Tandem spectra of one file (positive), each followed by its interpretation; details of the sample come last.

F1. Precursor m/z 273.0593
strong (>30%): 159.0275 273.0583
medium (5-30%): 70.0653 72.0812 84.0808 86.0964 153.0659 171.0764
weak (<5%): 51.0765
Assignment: C10H10N4NaO4+; most likely C10H10N4O4 as [M+Na]+. No structure assigned. Eluted at 0.6 min.
Peaks:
273.0583 = C10H10N4NaO4+ (precursor)
171.0764 = C8H10N3Na+•
159.0275 = C5H4N4NaO+ (loss of C5H6O3)
153.0659 = C7H9N2O2+ (loss of C3HN2NaO2)
70.0653 = C4H8N+
Possible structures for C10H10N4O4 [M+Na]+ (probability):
0.09 O=c1[nH]cnc2c1ncn2C1OC(CO)C2OC21
0.03 O=c1[nH]cnc2c1ncn2C1OC(CO)=CC1O
0.88 none of these

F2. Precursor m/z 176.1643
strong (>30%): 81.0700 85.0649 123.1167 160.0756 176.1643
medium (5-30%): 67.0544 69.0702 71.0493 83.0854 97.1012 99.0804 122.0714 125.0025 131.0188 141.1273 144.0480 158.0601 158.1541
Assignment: Best ion formula, uncertain: C9H22NO2+. Eluted at 0.5 min.
Peaks:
176.1643 = C9H22NO2+ (precursor)
158.1541 = C9H20NO+ (loss of H2O)
141.1273 = C9H17O+ (loss of H2O + NH3)
123.1167 = C9H15+ (loss of 2 H2O + NH3)
99.0804 = C6H11O+ (loss of C3H11NO)
97.1012 = C7H13+ (loss of C2H9NO2)
85.0649 = C5H9O+ (loss of C4H13NO)
83.0854 = C6H11+ (loss of C3H11NO2)
81.0700 = C6H9+ (loss of C3H13NO2)
71.0493 = C4H7O+ (loss of C5H15NO)
69.0702 = C5H9+ (loss of C4H13NO2)
67.0544 = C5H7+ (loss of C4H15NO2)

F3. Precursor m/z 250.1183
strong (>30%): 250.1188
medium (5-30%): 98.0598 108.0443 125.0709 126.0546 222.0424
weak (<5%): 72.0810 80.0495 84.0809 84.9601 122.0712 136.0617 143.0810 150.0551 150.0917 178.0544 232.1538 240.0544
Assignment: C12H16N3O3+; most likely C12H15N3O3 as [M+H]+. No structure assigned. Eluted at 0.5 min.
Peaks:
250.1188 = C12H16N3O3+ (precursor)
150.0917 = C9H12NO+ (loss of C3H4N2O2)
150.0551 = C8H8NO2+ (loss of C4H8N2O)
143.0810 = C6H11N2O2+ (loss of C6H5NO)
126.0546 = C6H8NO2+ (loss of C6H8N2O)
125.0709 = C6H9N2O+ (loss of C6H7NO2)
122.0712 = C6H8N3+ (loss of C6H8O3)
108.0443 = C6H6NO+ (loss of C6H10N2O2)
98.0598 = C5H8NO+ (loss of C7H8N2O2)
84.0809 = C5H10N+ (loss of C7H6N2O3)
80.0495 = C5H6N+ (loss of C7H10N2O3)
72.0810 = C4H10N+ (loss of C8H6N2O3)

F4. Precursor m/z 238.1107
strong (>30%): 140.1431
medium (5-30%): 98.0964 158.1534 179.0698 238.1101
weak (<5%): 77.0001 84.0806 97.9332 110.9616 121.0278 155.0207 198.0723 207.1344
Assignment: Tentative formulas, best first: C9H20NO4S+ 0.54. If C9H20NO4S+: assigned ions: 158.1534 C9H20NO+, 140.1431 C9H18N+, 121.0278 C7H5O2+, 98.0964 C6H12N+. Eluted at 0.6 min.

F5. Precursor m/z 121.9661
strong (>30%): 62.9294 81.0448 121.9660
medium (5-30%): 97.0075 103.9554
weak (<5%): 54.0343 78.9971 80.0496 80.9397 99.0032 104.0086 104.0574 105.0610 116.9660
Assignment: Mass differences fit H2O to 103.9554. Eluted at 0.5 min.

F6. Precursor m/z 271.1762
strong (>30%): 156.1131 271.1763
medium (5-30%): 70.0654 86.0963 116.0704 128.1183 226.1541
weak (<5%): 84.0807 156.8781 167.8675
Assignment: C12H23N4O3+; most likely C12H22N4O3 as [M+H]+. No structure assigned. Eluted at 0.5 min.
Peaks:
271.1763 = C12H23N4O3+ (precursor)
226.1541 = C11H20N3O2+ (loss of CH3NO)
156.1131 = C7H14N3O+ (loss of C5H9NO2)
128.1183 = C6H14N3+ (loss of C6H9NO3)
116.0704 = C5H10NO2+ (loss of C7H13N3O)
86.0963 = C5H12N+ (loss of C7H11N3O3)
70.0654 = C4H8N+

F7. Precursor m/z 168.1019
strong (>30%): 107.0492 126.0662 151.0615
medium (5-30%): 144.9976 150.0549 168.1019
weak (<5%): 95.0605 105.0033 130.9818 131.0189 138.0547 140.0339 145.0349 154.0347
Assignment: The ion is C9H14NO2+. Eluted at 0.4 min.

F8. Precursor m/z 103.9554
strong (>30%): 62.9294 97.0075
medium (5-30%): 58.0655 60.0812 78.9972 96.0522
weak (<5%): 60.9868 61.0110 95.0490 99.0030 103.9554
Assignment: No annotation. Eluted at 0.5 min.

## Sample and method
Source given for the study: environmental samples
Acquired on: Q Exactive
Preparation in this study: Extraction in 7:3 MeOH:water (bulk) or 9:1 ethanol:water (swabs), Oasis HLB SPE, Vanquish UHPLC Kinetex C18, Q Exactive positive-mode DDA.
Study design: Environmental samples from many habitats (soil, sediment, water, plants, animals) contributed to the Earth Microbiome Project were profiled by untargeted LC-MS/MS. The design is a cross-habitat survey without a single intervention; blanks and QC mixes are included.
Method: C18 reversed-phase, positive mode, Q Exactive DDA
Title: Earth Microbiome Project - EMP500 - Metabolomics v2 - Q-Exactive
